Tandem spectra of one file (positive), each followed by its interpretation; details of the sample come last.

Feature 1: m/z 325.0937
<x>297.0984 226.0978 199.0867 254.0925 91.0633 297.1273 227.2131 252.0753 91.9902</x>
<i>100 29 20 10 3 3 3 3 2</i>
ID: Best ion formula, uncertain: C16H13N4O4+. Confidence 0.68. RT 4.5 min.
Candidates for C16H12N4O4 [M+H]+, with the chance of each: 0.04 COc1ccc2c(c1)NC(=O)Cc1cc3c(=O)[nH]c(=O)[nH]c3nc1-2; 0.03 Cn1c(=O)[nH]c(=O)c2nc(C=Cc3ccc(C=O)cc3)c(=O)[nH]c21 (in silico); 0.03 O=C1NC(=O)C(c2cc3c(o2)C=NC(c2cncc(O)c2)=CC3)N1; 0.90 not listed
Annotated peaks: 199.0867 = C12H11N2O+; 226.0978 = C13H12N3O+ (loss of C3HNO3); 254.0925 = C14H12N3O2+ (loss of C2HNO2); 297.0984 = C15H13N4O3+ (loss of CO)

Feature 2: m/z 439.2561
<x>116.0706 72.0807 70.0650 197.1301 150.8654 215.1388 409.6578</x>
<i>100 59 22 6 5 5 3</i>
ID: Ion C21H35N4O6+, likely [M+H]+ of C21H34N4O6; structure open. Confidence 0.83. RT 4.5 min.
Annotated peaks: 70.0650 = C4H8N+; 72.0807 = C4H10N+; 116.0706 = C5H10NO2+; 215.1388 = C10H19N2O3+

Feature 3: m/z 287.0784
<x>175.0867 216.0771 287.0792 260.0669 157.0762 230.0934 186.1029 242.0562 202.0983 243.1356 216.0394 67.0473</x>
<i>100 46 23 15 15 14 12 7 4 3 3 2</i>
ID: Losses from the precursor: HCN to 260.0669. Small ions: 157.0762 C10H9N2+. Ranked ion formulas (unconfirmed): C13H11N4O4+ 0.30. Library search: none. RT 4.9 min.

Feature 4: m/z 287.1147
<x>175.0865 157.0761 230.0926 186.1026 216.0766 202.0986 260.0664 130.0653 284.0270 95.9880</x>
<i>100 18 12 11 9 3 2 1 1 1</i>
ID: Ion C14H15N4O3+, likely [M+H]+ of C14H14N4O3; structure open. This scan alone may not settle the call. Confidence 0.85. RT 4.9 min.
Candidates for C14H14N4O3 [M+H]+, with the chance of each: 0.26 10-(methoxymethyl)-7,8-dimethylbenzo[g]pteridine-2,4-dione, COCn1c2nc(=O)[nH]c(=O)c-2nc2cc(C)c(C)cc21; 0.07 10-(2-hydroxyethyl)-7,8-dimethylbenzo[g]pteridine-2,4-dione, Cc1cc2nc3c(=O)[nH]c(=O)nc-3n(CCO)c2cc1C; 0.04 COCn1c(=O)nc(O)c2nc3cc(C)c(C)cc3nc21 (in silico); 0.63 not listed
Annotated peaks: 157.0761 = C10H9N2+; 175.0865 = C10H11N2O+; 186.1026 = C11H12N3+; 216.0766 = C11H10N3O2+ (loss of C3H5NO); 230.0926 = C12H12N3O2+ (loss of C2H3NO)

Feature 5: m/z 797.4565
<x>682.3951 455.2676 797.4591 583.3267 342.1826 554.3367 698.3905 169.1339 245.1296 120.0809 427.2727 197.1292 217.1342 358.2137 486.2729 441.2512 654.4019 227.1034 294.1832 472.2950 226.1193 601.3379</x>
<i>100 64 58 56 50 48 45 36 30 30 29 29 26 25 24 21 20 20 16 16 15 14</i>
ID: Ion C40H61N8O9+, likely [M+H]+ of C40H60N8O9; structure open. Confidence 0.82. RT 5.0 min.
Candidates for C40H60N8O9 [M+H]+, with the chance of each: 0.12 CC(C)CC(NC(=O)C(Cc1ccccc1)NC(=O)C1CCCN1C(=O)C1CCCN1C(=O)C(N)C(C)C)C(=O)NC(CCC(N)=O)C(=O)N1CCCC1C(=O)O; 0.88 not listed
Annotated peaks: 120.0809 = C8H10N+; 169.1339 = C9H17N2O+; 197.1292 = C10H17N2O2+; 217.1342 = C13H17N2O+; 226.1193 = C10H16N3O3+; 472.2950 = C30H38N3O2+; 554.3367 = C35H44N3O3+; 583.3267 = C34H47O8+; 797.4591 = precursor

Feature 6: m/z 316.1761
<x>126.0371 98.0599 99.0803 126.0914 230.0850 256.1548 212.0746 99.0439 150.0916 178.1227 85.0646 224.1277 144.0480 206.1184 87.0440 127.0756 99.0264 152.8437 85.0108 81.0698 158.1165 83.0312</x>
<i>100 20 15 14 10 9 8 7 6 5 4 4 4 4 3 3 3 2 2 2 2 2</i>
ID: Ion C15H26NO6+, likely [M+H]+ of C15H25NO6; structure open. Much of the strong signal is not assigned to this ion. RT 5.4 min.

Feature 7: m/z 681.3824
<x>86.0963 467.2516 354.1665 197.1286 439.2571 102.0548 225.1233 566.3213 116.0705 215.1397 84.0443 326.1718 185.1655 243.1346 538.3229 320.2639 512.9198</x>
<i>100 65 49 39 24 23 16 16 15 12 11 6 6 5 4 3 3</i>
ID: Ion C32H53N6O10+, likely [M+H]+ of C32H52N6O10; structure open. Confidence 0.81. RT 5.6 min.
Annotated peaks: 84.0443 = C4H6NO+; 86.0963 = C5H12N+; 102.0548 = C4H8NO2+; 116.0705 = C5H10NO2+; 185.1655 = C10H21N2O+; 197.1286 = C10H17N2O2+; 215.1397 = C10H19N2O3+; 225.1233 = C11H17N2O3+; 354.1665 = C16H24N3O6+; 538.3229 = C26H44N5O7+

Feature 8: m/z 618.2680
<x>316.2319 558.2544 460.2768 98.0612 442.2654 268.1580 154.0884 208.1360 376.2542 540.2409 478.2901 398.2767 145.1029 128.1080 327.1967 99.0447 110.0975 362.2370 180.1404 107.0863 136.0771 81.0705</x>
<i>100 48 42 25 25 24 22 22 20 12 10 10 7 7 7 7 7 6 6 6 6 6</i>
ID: Small ions: 99.0447 C5H7O2+, 81.0705 C6H9+. No confident formula. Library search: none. RT 6.0 min.

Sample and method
Source: Burkholderia
Instrument: Orbitrap ID-X
Study design: Lasso peptide biosynthetic gene clusters were expressed in heterologous hosts (Burkholderia, Escherichia coli, Streptomyces coelicolor). Cultures were grown in different media and extracted with several methods, with empty-vector strains as controls.
Preparation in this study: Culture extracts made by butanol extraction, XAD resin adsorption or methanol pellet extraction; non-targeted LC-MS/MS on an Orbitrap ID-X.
Extract: methanol pellet extraction
Method: Orbitrap ID-X LC-MS/MS
Study: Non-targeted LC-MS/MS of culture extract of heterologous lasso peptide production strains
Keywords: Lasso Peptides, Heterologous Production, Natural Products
